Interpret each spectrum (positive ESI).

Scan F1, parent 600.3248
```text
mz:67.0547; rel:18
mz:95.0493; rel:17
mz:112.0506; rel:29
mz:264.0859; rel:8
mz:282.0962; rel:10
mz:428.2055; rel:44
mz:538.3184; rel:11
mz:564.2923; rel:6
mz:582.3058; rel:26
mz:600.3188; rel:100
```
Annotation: Small ions: 112.0506 C4H6N3O+, 95.0493 C6H7O+. Retention 521 s.

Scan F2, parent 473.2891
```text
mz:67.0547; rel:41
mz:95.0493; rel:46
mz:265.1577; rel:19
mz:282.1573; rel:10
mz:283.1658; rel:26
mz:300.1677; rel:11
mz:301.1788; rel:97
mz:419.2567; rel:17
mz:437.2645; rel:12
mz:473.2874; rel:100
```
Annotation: [M+H]+ of C28H40O6; probably Dihydrowithaferin A, CC1=C(CO)C(=O)OC(C(C)C2CCC3C4CC5OC56C(O)CCC(=O)C6(C)C4CCC23C)C1 or a near isomer. Retention 537 s.
Structure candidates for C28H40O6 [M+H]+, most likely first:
- Dihydrowithaferin A, CC1=C(CO)C(=O)OC(C(C)C2CCC3C4CC5OC56C(O)CCC(=O)C6(C)C4CCC23C)C1: 0.21
- Jaborosalactone D, CC1=C(CO)C(=O)OC(C(C)C2CCC3C4CC(O)C5(O)CC=CC(=O)C5(C)C4CCC23C)C1: 0.10
- none of these: 0.69
Peak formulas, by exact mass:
- 67.0547: C5H7+
- 95.0493: C6H7O+
- 265.1577: C19H21O+
- 301.1788: C19H25O3+
- 419.2567: C28H35O3+
- 473.2874: C28H41O6+ (precursor)

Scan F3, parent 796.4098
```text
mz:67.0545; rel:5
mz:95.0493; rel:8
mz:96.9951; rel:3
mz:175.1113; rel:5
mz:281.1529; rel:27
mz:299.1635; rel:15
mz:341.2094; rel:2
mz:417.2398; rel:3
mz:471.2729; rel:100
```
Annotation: Small ions: 95.0493 C6H7O+, 67.0545 C5H7+. Retention 539 s.

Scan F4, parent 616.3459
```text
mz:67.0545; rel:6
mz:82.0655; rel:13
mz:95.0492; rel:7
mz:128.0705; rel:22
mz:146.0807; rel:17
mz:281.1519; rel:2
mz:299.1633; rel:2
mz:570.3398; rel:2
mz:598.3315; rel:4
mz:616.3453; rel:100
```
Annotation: Small ions: 146.0807 C6H12NO3+, 128.0705 C6H10NO2+, 95.0492 C6H7O+, 82.0655 C5H8N+, 67.0545 C5H7+. Retention 515 s.

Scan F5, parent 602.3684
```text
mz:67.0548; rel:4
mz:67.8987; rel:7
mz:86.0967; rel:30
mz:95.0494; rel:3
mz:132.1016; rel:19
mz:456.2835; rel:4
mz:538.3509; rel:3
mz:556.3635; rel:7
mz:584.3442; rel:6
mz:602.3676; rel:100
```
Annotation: Mass differences fit CH2O2 to 556.3635. Small ions: 132.1016 C6H14NO2+, 95.0494 C6H7O+, 86.0967 C5H12N+. Often a marker: 86.0967 (leucine or isoleucine immonium); isomers are possible. Retention 568 s.

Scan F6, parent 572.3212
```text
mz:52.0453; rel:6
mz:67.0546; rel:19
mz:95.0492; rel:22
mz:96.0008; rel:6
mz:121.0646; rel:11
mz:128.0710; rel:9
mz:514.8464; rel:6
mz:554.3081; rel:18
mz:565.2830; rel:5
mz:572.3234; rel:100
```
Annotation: Small ions: 121.0646 C8H9O+, 95.0492 C6H7O+, 67.0546 C5H7+. Retention 523 s.

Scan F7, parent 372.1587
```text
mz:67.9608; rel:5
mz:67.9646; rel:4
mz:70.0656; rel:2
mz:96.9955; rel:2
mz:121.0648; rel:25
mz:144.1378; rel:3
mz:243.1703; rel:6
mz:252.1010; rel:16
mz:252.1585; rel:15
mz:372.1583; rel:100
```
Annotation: Small ions: 144.1378 C8H18NO+, 121.0648 C8H9O+. Retention 515 s.

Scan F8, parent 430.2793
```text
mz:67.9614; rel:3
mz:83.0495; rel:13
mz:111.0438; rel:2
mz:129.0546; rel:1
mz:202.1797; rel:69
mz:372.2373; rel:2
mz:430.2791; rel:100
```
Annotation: Ranked ion formulas (unconfirmed): C22H40NO7+, score 0.88. If C22H40NO7+: assigned ions: 202.1797 C11H24NO2+, 83.0495 C5H7O+. Retention 515 s.

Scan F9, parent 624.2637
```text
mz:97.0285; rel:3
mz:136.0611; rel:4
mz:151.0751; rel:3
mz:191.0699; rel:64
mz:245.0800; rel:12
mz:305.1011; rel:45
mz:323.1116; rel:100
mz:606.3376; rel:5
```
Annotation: Ranked ion formulas (unconfirmed): C30H42NO13+, score 0.73. If right, neutral C30H38O13, [M+NH4]+. If C30H42NO13+: fragments: 323.1116 C16H19O7+, 305.1011 C16H17O6+, 245.0800 C14H13O4+, 191.0699 C11H11O3+. Retention 529 s.

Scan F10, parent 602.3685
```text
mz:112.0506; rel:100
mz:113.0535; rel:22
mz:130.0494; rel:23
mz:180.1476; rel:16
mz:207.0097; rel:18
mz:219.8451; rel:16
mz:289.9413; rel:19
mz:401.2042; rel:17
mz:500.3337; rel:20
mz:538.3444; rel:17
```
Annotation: Small ions: 130.0494 C5H8NO3+, 112.0506 C4H6N3O+. Retention 634 s.

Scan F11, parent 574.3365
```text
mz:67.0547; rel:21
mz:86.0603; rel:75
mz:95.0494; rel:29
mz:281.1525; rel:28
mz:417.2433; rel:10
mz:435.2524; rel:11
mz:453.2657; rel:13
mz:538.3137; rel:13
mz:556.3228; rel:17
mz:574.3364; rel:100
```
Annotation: Best ion formula, uncertain: C32H48NO8+. Retention 587 s.
Peak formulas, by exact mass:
- 67.0547: C5H7+
- 86.0603: C4H8NO+
- 95.0494: C6H7O+
- 281.1525: C19H21O2+
- 453.2657: C31H35NO2+•
- 574.3364: C32H48NO8+ (precursor)

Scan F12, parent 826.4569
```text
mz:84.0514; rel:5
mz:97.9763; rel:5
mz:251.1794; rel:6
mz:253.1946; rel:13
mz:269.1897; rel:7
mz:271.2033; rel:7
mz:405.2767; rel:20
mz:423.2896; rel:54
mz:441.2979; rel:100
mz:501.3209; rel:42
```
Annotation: Best ion formula, uncertain: C42H68NO15+. Retention 613 s.

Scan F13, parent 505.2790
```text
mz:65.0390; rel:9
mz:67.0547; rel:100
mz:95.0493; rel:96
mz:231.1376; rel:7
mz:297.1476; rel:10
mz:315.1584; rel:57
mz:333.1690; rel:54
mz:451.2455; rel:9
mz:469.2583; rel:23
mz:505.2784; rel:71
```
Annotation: C28H41O8+; most likely C28H40O8 as [M+H]+. No structure assigned. Class: Steroids and steroid derivatives. Retention 546 s.
Structure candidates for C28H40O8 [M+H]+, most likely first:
- CC1=C(CO)C(=O)OC(C(C)C2CCC3C4CC5OC56C(O)C(O)C(O)C(=O)C6(C)C4CCC23C)C1 (in silico): 0.14
- COC1CC(=O)C2(O)C3CCC4(C)C(C(C)C5CC(C)=C(CO)C(=O)O5)CCC4C3CC3OC32C1O: 0.07
- none of these: 0.79
Peak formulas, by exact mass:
- 65.0390: C5H5+
- 67.0547: C5H7+
- 95.0493: C6H7O+
- 231.1376: C15H19O2+
- 297.1476: C19H21O3+
- 315.1584: C19H23O4+
- 333.1690: C19H25O5+
- 469.2583: C28H37O6+
- 505.2784: C28H41O8+ (precursor)

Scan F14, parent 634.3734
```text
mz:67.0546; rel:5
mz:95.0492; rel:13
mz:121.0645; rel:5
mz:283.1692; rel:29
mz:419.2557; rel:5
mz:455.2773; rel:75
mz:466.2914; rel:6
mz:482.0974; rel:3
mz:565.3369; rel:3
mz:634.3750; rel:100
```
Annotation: Small ions: 121.0645 C8H9O+, 95.0492 C6H7O+. Retention 596 s.

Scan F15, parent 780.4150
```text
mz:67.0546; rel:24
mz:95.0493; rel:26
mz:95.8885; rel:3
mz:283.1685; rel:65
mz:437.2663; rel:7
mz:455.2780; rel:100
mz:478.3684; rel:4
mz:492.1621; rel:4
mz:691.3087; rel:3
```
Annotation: Small ions: 95.0493 C6H7O+, 67.0546 C5H7+. Retention 627 s.

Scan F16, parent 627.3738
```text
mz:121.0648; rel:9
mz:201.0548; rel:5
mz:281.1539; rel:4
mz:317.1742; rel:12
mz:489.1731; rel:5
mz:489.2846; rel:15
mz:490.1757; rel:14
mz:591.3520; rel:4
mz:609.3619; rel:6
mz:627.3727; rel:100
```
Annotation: Mass differences fit 2 H2O to 591.3520. Small ions: 121.0648 C8H9O+. Retention 553 s.

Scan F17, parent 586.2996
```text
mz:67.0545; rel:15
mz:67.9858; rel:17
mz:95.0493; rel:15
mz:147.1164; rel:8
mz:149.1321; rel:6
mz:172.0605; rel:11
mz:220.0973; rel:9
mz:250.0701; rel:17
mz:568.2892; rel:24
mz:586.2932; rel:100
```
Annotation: Mass differences fit H2O to 568.2892. Small ions: 172.0605 C7H10NO4+, 149.1321 C11H17+, 147.1164 C11H15+, 95.0493 C6H7O+, 67.0545 C5H7+. Retention 511 s.

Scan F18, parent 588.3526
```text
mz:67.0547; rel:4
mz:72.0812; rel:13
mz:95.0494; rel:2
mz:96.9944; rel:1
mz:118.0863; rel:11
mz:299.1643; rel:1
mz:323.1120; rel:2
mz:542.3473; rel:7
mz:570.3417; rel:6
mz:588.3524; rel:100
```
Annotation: Mass differences fit H2O to 570.3417, CH2O2 to 542.3473. Small ions: 118.0863 C5H12NO2+, 95.0494 C6H7O+. Retention 540 s.

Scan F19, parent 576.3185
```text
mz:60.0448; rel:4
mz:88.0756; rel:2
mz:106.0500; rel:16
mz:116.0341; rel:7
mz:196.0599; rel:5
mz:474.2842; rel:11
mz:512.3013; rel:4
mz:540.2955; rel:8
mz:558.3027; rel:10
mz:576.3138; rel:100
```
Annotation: Small ions: 116.0341 C4H6NO3+, 106.0500 C3H8NO3+, 88.0756 C4H10NO+. Retention 577 s.

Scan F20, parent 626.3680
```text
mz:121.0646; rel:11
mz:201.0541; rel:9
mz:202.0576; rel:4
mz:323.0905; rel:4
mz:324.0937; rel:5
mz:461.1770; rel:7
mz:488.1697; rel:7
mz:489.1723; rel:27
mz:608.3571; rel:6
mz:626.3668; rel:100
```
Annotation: Mass differences fit H2O to 608.3571. Small ions: 121.0646 C8H9O+. Retention 551 s.

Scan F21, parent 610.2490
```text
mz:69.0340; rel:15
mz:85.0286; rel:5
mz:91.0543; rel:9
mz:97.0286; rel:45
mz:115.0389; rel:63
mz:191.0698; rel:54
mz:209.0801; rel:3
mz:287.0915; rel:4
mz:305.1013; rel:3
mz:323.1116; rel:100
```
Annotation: Ranked ion formulas (unconfirmed): C29H40NO13+, score 0.70. If right, neutral C29H36O13, [M+NH4]+. If C29H40NO13+: fragment formulas: 323.1116 C16H19O7+, 287.0915 C16H15O5+, 191.0698 C11H11O3+, 115.0389 C5H7O3+, 97.0286 C5H5O2+, 91.0543 C7H7+, 85.0286 C4H5O2+, 69.0340 C4H5O+. Retention 553 s.

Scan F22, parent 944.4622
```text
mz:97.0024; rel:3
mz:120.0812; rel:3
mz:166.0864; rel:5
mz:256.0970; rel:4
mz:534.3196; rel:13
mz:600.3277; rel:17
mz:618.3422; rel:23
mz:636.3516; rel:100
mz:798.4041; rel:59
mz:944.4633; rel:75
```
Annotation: Mass differences fit C6H10O4 to 798.4041. Small ions: 166.0864 C9H12NO2+. Retention 513 s.

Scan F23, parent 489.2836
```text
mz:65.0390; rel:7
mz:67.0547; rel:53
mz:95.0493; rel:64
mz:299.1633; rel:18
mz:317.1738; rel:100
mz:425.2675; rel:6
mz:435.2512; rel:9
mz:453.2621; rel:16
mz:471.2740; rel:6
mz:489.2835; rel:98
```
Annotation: [M+H]+ of C28H40O7; a weak lead is CC1=C(CO)C(=O)OC(C(C)C2CCC3C4CC5OC56C(O)CCC(=O)C6(CO)C4CCC23C)C1 or something close to it. Retention 558 s.
Structure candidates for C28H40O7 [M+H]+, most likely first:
- Viscosalactone B, CC1=C(CO)C(=O)OC(C(C)C2CCC3C4CC5OC56C(O)C(O)CC(=O)C6(C)C4CCC23C)C1: 0.11
- CC1=C(CO)C(=O)OC(C(C)C2CCC3(O)C4CC5OC56CC(O)CC(=O)C6(C)C4CCC23C)C1: 0.05
- CC1=C(CO)C(=O)OC(C(C)C2CCC3C4CC5OC56C(O)CCC(=O)C6(CO)C4CCC23C)C1: 0.04
- none of these: 0.80
Peak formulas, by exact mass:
- 65.0390: C5H5+
- 67.0547: C5H7+
- 95.0493: C6H7O+
- 299.1633: C19H23O3+
- 317.1738: C19H25O4+
- 425.2675: C27H37O4+
- 435.2512: C28H35O4+
- 453.2621: C28H37O5+
- 471.2740: C28H39O6+
- 489.2835: C28H41O7+ (precursor)

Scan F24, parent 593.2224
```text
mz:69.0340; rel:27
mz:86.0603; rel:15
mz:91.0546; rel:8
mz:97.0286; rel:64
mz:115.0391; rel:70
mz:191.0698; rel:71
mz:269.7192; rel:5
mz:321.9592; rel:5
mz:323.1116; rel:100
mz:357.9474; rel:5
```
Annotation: Small ions: 115.0391 C5H7O3+, 97.0286 C5H5O2+, 86.0603 C4H8NO+. Retention 555 s.

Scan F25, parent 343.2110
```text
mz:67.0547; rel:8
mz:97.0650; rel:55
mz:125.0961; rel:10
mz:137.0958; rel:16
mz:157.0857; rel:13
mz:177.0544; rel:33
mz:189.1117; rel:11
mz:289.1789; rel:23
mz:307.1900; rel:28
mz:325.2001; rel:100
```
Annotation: C18H31O6+; most likely C18H30O6 as [M+H]+. No structure assigned. Retention 582 s.
Peak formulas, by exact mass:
- 67.0547: C5H7+
- 97.0650: C6H9O+
- 125.0961: C8H13O+
- 137.0958: C9H13O+
- 157.0857: C8H13O3+
- 177.0544: C10H9O3+
- 189.1117: C9H17O4+
- 289.1789: C18H25O3+
- 307.1900: C18H27O4+
- 325.2001: C18H29O5+

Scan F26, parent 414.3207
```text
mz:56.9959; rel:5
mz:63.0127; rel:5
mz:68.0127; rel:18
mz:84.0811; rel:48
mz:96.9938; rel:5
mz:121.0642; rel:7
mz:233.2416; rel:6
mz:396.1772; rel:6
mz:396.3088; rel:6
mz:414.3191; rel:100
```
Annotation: Best ion formula, uncertain: C23H44NO5+. Retention 609 s.
Peak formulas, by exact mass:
- 68.0127: C3H2NO+
- 84.0811: C5H10N+
- 121.0642: C8H9O+
- 414.3191: C23H44NO5+ (precursor)

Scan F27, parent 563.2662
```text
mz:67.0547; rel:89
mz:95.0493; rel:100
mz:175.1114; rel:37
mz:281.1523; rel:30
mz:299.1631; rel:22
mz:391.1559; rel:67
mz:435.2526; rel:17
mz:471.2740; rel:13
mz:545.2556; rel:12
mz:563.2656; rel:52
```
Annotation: Mass differences fit H2O to 545.2556. Small ions: 95.0493 C6H7O+. Retention 563 s.

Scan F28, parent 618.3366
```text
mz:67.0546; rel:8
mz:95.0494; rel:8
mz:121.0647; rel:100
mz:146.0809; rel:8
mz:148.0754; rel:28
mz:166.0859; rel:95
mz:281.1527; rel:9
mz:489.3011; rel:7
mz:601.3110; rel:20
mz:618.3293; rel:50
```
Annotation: Mass differences fit NH3 to 601.3110. Small ions: 146.0809 C6H12NO3+, 121.0647 C8H9O+, 95.0494 C6H7O+. Ranked ion formulas (unconfirmed): C32H48N3O9+, score 0.40; C33H52N3O4S2+, score 0.08. Retention 583 s.

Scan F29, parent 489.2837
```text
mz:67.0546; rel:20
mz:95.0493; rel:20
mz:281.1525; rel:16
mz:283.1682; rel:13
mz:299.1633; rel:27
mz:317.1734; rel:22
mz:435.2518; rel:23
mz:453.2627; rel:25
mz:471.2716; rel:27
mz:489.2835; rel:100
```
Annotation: C28H41O7+; most likely C28H40O7 as [M+H]+. No structure assigned. Retention 533 s.
Structure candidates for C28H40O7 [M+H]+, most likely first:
- Viscosalactone B, CC1=C(CO)C(=O)OC(C(C)C2CCC3C4CC5OC56C(O)C(O)CC(=O)C6(C)C4CCC23C)C1: 0.30
- CC1=C(CO)C(=O)OC(C(C)C2CCC3C4CC5OC56C(O)CCC(=O)C6(CO)C4CCC23C)C1: 0.06
- CC1=C(CO)C(=O)OC(C(C)C2CCC3(O)C4CC5OC56CC(O)CC(=O)C6(C)C4CCC23C)C1: 0.05
- CC1=C(CO)CC(C(C)C2CCC3C4CC5OC56C(O)C(O)CC(=O)C6(C)C4CCC23C)OC1=O: 0.04
- none of these: 0.55
Peak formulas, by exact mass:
- 67.0546: C5H7+
- 95.0493: C6H7O+
- 281.1525: C19H21O2+
- 283.1682: C19H23O2+
- 299.1633: C19H23O3+
- 435.2518: C28H35O4+
- 453.2627: C28H37O5+
- 489.2835: C28H41O7+ (precursor)

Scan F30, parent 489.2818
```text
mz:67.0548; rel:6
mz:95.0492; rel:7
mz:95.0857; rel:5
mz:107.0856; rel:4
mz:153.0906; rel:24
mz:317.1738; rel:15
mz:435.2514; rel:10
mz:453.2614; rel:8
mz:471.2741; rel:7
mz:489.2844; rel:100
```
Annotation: Mass differences fit 2 H2O to 453.2614, 3 H2O to 435.2514. Small ions: 107.0856 C8H11+, 95.0857 C7H11+, 95.0492 C6H7O+. Retention 594 s.

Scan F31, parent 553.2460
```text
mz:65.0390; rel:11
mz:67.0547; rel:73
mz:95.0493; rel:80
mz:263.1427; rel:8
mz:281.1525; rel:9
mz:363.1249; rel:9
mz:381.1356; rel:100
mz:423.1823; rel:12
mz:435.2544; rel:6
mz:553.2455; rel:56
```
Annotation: C28H41O9S+; most likely C28H40O9S as [M+H]+. No structure assigned. Retention 530 s.
Peak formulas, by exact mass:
- 65.0390: C5H5+
- 67.0547: C5H7+
- 95.0493: C6H7O+
- 263.1427: C19H19O+
- 281.1525: C19H21O2+
- 363.1249: C19H23O5S+
- 381.1356: C19H25O6S+
- 423.1823: C22H31O6S+
- 553.2455: C28H41O9S+ (precursor)

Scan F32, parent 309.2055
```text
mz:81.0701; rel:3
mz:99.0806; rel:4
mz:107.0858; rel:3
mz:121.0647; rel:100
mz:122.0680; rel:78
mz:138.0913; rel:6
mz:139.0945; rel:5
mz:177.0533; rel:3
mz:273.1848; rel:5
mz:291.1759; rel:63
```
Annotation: C18H29O4+; most likely C18H28O4 as [M+H]+. No structure assigned. Some main peaks are unassigned, so the spectrum may be mixed. Retention 518 s.

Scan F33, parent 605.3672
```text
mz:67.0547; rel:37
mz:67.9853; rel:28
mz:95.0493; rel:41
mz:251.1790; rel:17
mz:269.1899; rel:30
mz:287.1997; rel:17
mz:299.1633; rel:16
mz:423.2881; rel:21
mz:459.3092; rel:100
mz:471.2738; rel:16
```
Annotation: Best ion formula, uncertain: C34H53O9+. Retention 559 s.
Peak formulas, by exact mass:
- 67.0547: C5H7+
- 95.0493: C6H7O+
- 251.1790: C19H23+
- 269.1899: C19H25O+
- 287.1997: C19H27O2+
- 299.1633: C19H23O3+
- 423.2881: C28H39O3+
- 459.3092: C28H43O5+
- 471.2738: C28H39O6+

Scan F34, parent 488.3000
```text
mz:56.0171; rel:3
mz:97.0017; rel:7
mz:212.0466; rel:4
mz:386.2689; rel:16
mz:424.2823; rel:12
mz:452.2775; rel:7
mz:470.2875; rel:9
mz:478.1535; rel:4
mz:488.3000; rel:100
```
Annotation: Best ion formula, uncertain: C28H42NO6+. Retention 573 s.
Peak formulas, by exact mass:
- 212.0466: C13H8O3+•
- 386.2689: C24H36NO3+
- 424.2823: C24H40O6+•
- 488.3000: C28H42NO6+ (precursor)

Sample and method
Species: Solanum caavurana
Acquired on: Q Exactive Plus
Preparation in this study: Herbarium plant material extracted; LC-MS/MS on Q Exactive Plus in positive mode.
Sample metadata: material: herbarium plant specimen; method: positive mode, Q Exactive Plus
Dataset: RFA Herbarium Solanum samples 2018
